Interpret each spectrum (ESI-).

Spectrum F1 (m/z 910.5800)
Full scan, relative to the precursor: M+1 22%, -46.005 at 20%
295.2643 = 999 [C19H35O2-];
315.1967 = 518 [C20H27O3-];
520.3446 = 180;
899.4173 = 165
-> Ion formula probably C49H85NO12P-. Another ion of the same compound would help confirm this. RT 460 s. Energy setting: 30.

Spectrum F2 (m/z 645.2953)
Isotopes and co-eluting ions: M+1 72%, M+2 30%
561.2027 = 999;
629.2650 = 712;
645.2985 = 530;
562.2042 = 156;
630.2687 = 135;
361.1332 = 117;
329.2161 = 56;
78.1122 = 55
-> Ranked ion formulas (unconfirmed): C31H51O10P2- (71% of fragment height). If right, neutral C31H52O10P2, [M-H]-. If C31H51O10P2-: peaks explained: 629.2650 C30H47O10P2-, 561.2027 C25H39O10P2-, 361.1332 C16H27O5P2-. RT 459 s. Energy setting: 30.

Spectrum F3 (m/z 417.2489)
59.0138 = 999 [C2H3O2-];
87.0085 = 131 [C3H3O3-];
73.9477 = 89;
82.0911 = 86;
137.9232 = 82;
382.4265 = 79
-> Ion formula probably C21H37O8-. The spectrum may be mixed. RT 460 s. Energy setting: 30.

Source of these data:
Species: Caenorhabditis elegans
Instrument: Thermo Orbitrap ID-X Tribrid
Genotype: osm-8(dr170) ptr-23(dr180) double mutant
Method: negative mode lipidomics, C18
Time: day 1 adult
Material: whole worms (day 1 adults)
Medium: NGM plates with OP50, 51 mM NaCl
This injection: sample source: C.Elegans tissue
Title: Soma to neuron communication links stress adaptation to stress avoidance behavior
